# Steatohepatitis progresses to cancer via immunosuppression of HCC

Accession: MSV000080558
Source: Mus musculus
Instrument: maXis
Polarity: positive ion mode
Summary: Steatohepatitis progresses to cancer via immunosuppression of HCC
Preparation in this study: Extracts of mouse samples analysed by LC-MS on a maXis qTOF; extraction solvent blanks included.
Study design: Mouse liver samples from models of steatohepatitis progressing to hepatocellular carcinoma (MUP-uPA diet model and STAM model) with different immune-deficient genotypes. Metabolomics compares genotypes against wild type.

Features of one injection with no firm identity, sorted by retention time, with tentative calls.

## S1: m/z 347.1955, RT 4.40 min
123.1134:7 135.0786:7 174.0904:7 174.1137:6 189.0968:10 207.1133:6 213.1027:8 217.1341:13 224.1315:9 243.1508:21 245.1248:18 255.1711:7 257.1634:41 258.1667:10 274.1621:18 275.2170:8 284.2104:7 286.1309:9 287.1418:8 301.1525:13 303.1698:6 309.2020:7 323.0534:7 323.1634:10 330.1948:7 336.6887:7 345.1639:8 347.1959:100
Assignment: Ion formula probably C19H27N2O4+. This scan alone may not settle the call.

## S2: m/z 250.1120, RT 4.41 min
156.0853:5 163.0793:3 165.0263:8 181.9780:4 182.0498:100[C6H8N5S+ (C5H8 lost)] 183.0541:10 186.0851:6 194.0465:4 196.0496:6 220.1284:7 250.1109:80[C11H16N5S+ precursor]
Assignment: Tentatively N-(3-methylbut-2-enyl)-2-methylsulfanyl-7H-purin-6-amine, CSc1nc(NCC=C(C)C)c2[nH]cnc2n1 (C11H15N5S, [M+H]+). This scan alone may not settle the call.
Structure candidates for C11H15N5S [M+H]+, most likely first: 0.54 N-(3-methylbut-2-enyl)-2-methylsulfanyl-7H-purin-6-amine, CSc1nc(NCC=C(C)C)c2[nH]cnc2n1; 0.46 other

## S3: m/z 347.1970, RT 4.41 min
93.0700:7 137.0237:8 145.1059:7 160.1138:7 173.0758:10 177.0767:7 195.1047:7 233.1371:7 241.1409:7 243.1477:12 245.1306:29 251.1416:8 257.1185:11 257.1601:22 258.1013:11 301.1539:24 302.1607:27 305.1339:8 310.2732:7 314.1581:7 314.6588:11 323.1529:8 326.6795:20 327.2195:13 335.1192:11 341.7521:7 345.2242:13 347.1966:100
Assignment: Ion formula probably C19H27N2O4+. This scan alone may not settle the call.

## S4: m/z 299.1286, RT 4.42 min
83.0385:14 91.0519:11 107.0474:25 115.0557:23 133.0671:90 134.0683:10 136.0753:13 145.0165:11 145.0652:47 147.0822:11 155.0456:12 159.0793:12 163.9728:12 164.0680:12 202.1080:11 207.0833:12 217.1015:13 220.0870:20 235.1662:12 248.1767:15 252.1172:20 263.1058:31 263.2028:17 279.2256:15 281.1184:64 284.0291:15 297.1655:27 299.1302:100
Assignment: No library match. Formula: undetermined. Mass differences fit H2O to 281.1184.

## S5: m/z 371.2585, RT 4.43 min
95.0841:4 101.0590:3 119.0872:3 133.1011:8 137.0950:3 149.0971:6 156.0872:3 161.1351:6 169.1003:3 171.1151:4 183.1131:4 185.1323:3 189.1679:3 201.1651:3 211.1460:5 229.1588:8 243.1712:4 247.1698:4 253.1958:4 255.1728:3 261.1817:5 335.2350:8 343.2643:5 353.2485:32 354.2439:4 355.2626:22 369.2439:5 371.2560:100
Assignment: Composition C24H35O3+; not identified further.

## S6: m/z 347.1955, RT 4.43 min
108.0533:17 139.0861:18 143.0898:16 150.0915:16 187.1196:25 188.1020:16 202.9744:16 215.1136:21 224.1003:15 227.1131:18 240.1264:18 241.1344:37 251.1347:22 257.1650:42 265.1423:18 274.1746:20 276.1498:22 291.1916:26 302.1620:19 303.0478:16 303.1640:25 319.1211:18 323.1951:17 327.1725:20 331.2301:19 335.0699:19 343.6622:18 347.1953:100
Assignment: Ion formula probably C19H27N2O4+. This scan alone may not settle the call.

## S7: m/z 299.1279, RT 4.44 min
84.0788:5 86.0932:5 107.0486:49[C7H7O+] 112.0733:5 126.0847:5 133.0641:100[C9H9O+] 147.1141:4 149.0607:23[C9H9O2+] 158.0406:5 173.0628:5 209.0415:5 214.1176:5 235.1149:6 248.0878:9 248.8768:5 253.1227:25[C17H17O2+ (CH2O2 lost)] 263.1070:23[C18H15O2+ (2 H2O lost)] 264.1115:12 277.0844:5 281.0449:5 281.1130:93 282.1221:18 283.0605:8 283.1299:6 284.0582:5 289.1948:6 297.1400:7 299.1291:66[C18H19O4+ precursor]
Assignment: Tentatively Enterolactone, O=C1OCC(Cc2cccc(O)c2)C1Cc1cccc(O)c1 (C18H18O4, [M+H]+).
Structure candidates for C18H18O4 [M+H]+, most likely first: 0.57 Enterolactone, O=C1OCC(Cc2cccc(O)c2)C1Cc1cccc(O)c1; 0.43 other

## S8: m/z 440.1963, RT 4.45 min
117.0296:13[C3H5N2O3+] 142.0174:8 145.0293:27[C9H5O2+] 163.1414:7 167.1123:9 177.0547:100[C10H9O3+] 177.0934:8 178.0560:15 188.1080:8[C12H14NO+] 219.1057:7 232.1734:7 234.1141:8 259.1543:7 263.0737:12 265.1545:7 267.1706:7 299.0819:7[C19H11N2O2+] 309.1789:9 310.1046:7 312.1976:8 323.0942:24[C22H13NO2+•] 396.1515:9 396.2835:14 403.2891:9 421.2340:9 421.2670:9 438.2383:9 440.1975:7[C27H26N3O3+ precursor]
Assignment: Ion formula probably C27H26N3O3+.

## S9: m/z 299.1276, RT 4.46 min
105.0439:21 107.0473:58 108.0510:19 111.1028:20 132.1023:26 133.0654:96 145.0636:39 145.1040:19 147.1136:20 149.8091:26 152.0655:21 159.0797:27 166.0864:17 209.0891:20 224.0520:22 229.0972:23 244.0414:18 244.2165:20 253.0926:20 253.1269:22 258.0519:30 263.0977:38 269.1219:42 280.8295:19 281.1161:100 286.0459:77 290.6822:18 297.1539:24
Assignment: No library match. Formula: undetermined. Small ions: 132.1023 C6H14NO2+.

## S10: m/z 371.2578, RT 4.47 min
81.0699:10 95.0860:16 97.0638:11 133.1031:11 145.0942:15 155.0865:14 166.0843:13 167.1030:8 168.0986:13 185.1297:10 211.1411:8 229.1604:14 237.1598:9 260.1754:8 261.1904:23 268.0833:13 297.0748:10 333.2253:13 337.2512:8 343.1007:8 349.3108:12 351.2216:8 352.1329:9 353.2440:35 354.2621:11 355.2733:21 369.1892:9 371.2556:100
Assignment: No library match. Formula: undetermined. Small ions: 95.0860 C7H11+, 81.0699 C6H9+.

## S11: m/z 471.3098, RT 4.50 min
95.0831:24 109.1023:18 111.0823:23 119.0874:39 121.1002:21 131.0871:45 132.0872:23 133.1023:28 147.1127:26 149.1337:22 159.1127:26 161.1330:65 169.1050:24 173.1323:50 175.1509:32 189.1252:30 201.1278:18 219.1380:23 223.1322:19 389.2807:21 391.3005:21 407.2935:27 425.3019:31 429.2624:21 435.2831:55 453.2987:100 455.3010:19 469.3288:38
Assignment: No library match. Formula: undetermined. Mass differences fit H2O to 453.2987, C3H6 to 429.2624, CH2O2 + H2O to 407.2935. Small ions: 173.1323 C13H17+, 161.1330 C12H17+, 159.1127 C7H15N2O2+, 147.1127 C6H15N2O2+.

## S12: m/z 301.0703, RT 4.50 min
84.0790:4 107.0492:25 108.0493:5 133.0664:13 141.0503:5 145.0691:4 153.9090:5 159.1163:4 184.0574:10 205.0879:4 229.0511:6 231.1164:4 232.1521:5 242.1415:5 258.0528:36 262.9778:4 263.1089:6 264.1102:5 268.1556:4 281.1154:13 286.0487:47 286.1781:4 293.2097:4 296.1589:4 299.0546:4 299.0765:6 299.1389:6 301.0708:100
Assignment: Composition C16H13O6+; not identified further.

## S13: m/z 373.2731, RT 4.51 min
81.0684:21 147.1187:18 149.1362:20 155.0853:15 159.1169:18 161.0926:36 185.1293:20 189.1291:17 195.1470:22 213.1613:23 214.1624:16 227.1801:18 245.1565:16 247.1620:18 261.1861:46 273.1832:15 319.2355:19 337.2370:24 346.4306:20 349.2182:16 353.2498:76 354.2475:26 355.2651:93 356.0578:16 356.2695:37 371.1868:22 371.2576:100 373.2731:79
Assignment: Composition C24H37O3+; not identified further.

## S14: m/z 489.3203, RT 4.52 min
131.0862:15[C10H11+] 133.1021:14[C10H13+] 145.0995:12 159.1177:31[C12H15+] 161.1334:36[C12H17+] 173.1313:26 175.1488:17[C13H19+] 185.1290:16 187.1500:19 219.1374:20[C14H19O2+] 223.1313:50 247.1711:12 353.2446:23 371.2578:81[C24H35O3+] 372.2596:20 389.2736:16 407.2924:28 425.3087:44 426.3083:17 435.2896:27[C29H39O3+ (3 H2O lost)] 443.3169:52[C28H43O4+ (CH2O2 lost)] 444.3209:12 453.2991:100[C29H41O4+ (2 H2O lost)] 469.3295:19 471.3104:64[C29H43O5+ (H2O lost)] 472.3170:32[C29H44O5+•] 487.2962:14 489.3208:43[C29H45O6+ precursor]
Assignment: Composition C29H45O6+; not identified further. This scan alone may not settle the call.
Structure candidates for C29H44O6 [M+H]+, most likely first: 0.11 CC1(C)CCC2(C(=O)O)CCC3=C(CCC4C3(C)CCC3C4(C)CC(O)C(O)C3(C)C(=O)O)C2C1; 0.89 other

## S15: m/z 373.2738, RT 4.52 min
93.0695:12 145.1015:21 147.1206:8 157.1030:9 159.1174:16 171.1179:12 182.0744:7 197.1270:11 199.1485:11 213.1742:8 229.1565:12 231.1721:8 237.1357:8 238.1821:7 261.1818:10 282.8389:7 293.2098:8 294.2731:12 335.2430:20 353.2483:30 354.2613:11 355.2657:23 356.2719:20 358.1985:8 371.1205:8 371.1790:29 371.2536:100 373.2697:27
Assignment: Ion formula probably C24H37O3+.

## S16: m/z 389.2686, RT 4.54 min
99.0452:5 107.0841:5 145.1020:6[C11H13+] 157.1002:4 159.1157:8 185.1341:5 211.1463:5 213.1653:4 237.1661:6 243.1778:5 245.1495:5 257.1447:5 265.1934:4 270.1910:4 271.1602:6 307.2440:4 335.2328:9 336.2322:8 353.2501:26 354.2500:10 369.2449:5 370.2573:4 371.2586:100[C24H35O3+ (H2O lost)] 372.2623:30 373.2834:6 387.1790:5 387.2608:5 389.2690:6[C24H37O4+ precursor]
Assignment: Composition C24H37O4+; not identified further. This scan alone may not settle the call.
Structure candidates for C24H36O4 [M+H]+, most likely first: 0.22 3,12-Diketocholanic acid, CC(CCC(=O)O)C1CCC2C3CCC4CC(=O)CCC4(C)C3CC(=O)C12C; 0.09 3beta-Hydroxy-11-oxo-5beta-chol-8-en-24-oic Acid, CC(CCC(=O)O)C1CCC2C3=C(C(=O)CC21C)C1(C)CCC(O)CC1CC3; 0.06 3alpha-Hydroxy-15-oxo-5beta-chol-8-en-24-oic Acid, CC(CCC(=O)O)C1CC(=O)C2C3=C(CCC21C)C1(C)CCC(O)CC1CC3; 0.63 other

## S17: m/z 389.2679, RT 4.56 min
107.0801:4 118.0728:4 133.0981:5 159.1153:6 171.1170:5[C13H15+] 173.1312:4 189.1293:4 195.1129:4 197.1299:6 209.1359:4 211.1459:7 213.1679:3 225.1671:5 227.1408:4 228.1447:4 234.1564:4 255.1767:4 259.1643:5 273.1828:4 325.2520:4[C23H33O+ (CH2O2 + H2O lost)] 353.2478:34[C24H33O2+ (2 H2O lost)] 354.2475:13 355.2523:5 369.2407:4 371.2577:100[C24H35O3+ (H2O lost)] 372.2602:24 373.2690:5 389.2676:14[C24H37O4+ precursor]
Assignment: Composition C24H37O4+; not identified further. This scan alone may not settle the call.
Structure candidates for C24H36O4 [M+H]+, most likely first: 0.10 3,12-Diketocholanic acid, CC(CCC(=O)O)C1CCC2C3CCC4CC(=O)CCC4(C)C3CC(=O)C12C; 0.04 3beta-Hydroxy-7-oxochol-5-en-24-oic Acid, CC(CCC(=O)O)C1CCC2C3C(=O)C=C4CC(O)CCC4(C)C3CCC12C; 0.86 other

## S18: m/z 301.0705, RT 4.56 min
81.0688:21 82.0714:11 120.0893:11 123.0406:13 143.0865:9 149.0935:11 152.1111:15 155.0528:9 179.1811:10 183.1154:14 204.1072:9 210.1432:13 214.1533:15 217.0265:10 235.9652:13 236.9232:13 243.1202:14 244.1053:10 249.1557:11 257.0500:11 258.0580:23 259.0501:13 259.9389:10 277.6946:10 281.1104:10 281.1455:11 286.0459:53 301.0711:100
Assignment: Composition C16H13O6+; not identified further. Some main peaks are unassigned, so the spectrum may be mixed.

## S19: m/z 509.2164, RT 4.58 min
102.0575:4 118.0875:3 120.0635:4 173.1229:4 178.0851:3 185.1385:5 201.1669:3 269.1879:3 343.1785:3 406.3113:3 411.2506:100[C24H36NaO4+ (H2O4S lost)] 412.2572:19[C24H37NaO4+•] 429.2638:35 430.2676:4 453.2870:3 488.3596:3 490.2503:5 506.2701:4 506.7560:5 507.2636:6 509.2123:6[C24H38NaO8S+ precursor]
Assignment: C24H38NaO8S+; most likely C24H38O8S as [M+Na]+. No structure assigned. This scan alone may not settle the call.
